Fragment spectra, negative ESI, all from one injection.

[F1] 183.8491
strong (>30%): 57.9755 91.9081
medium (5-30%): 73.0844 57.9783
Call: Reads as inorganic or metal-containing ion. RT 26.2 min. Energy setting: 53.

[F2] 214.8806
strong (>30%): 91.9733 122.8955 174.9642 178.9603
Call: Reads as inorganic or metal-containing ion. RT 26.2 min. Energy setting: 53.

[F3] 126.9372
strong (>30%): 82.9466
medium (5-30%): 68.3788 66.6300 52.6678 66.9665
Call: Reads as inorganic or metal-containing ion. RT 26.2 min. Energy setting: 53.

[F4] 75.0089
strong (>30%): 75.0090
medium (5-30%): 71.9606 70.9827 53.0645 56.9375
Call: Reads as inorganic or metal-containing ion. RT 26.2 min. Energy setting: 53.

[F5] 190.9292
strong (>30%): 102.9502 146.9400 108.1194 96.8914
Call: Reads as inorganic or metal-containing ion. RT 26.3 min. Energy setting: 53.

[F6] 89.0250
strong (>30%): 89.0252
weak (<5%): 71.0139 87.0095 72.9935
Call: Neutral losses: H2O to 71.0139. C3H5O3-; most likely C3H6O3 as [M-H]-. No structure assigned. RT 26.4 min. Energy setting: 53.
Chance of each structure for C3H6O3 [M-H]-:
- Lactic acid, CC(O)C(=O)O 17%
- 1,1-dihydroxypropan-2-one, CC(=O)C(O)O 8%
- Dihydroxyacetone, O=C(CO)CO 6%
- prop-2-ene-1,1,2-triol, C=C(O)C(O)O 5%
- 3,3-dihydroxypropanal, O=CCC(O)O 4%
- something else 60%

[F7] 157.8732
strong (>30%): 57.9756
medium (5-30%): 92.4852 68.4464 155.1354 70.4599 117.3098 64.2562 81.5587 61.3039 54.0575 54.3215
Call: Reads as inorganic or metal-containing ion. A better scan would help confirm this. RT 26.5 min. Energy setting: 53.

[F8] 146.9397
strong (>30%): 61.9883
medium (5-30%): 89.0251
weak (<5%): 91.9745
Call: Reads as inorganic or metal-containing ion. A better scan would help confirm this. The spectrum may be mixed. RT 26.6 min. Energy setting: 53.

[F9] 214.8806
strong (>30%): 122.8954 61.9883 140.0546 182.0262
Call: Reads as inorganic or metal-containing ion. A better scan would help confirm this. RT 26.6 min. Energy setting: 53.

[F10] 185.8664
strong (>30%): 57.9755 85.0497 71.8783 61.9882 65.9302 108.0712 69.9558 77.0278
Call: Reads as inorganic or metal-containing ion. RT 26.6 min. Energy setting: 53.

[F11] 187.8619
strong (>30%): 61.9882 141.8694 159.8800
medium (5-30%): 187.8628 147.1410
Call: Reads as inorganic or metal-containing ion. RT 26.7 min. Energy setting: 53.

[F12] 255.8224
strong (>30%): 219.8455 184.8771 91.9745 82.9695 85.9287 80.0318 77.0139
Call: Reads as inorganic or metal-containing ion. RT 26.7 min. Energy setting: 53.

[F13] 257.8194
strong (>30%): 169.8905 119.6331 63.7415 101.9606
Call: Reads as inorganic or metal-containing ion. A better scan would help confirm this. RT 26.7 min. Energy setting: 53.

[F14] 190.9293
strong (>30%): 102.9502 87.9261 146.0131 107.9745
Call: Reads as inorganic or metal-containing ion. RT 26.7 min. Energy setting: 53.

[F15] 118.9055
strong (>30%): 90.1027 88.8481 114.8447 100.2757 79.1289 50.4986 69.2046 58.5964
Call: Reads as inorganic or metal-containing ion. A better scan would help confirm this. RT 26.7 min. Energy setting: 53.

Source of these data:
Organism: Rattus norvegicus
Acquired on: Thermo Q Exactive Orbitrap
Study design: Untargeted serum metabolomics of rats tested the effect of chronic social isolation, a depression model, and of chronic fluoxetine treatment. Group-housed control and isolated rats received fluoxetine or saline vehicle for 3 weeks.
Run details: dose: 15 mg/kg/day; health: chronic social isolation (depression model); material: serum; time: 3 weeks treatment; treatment: fluoxetine
Title: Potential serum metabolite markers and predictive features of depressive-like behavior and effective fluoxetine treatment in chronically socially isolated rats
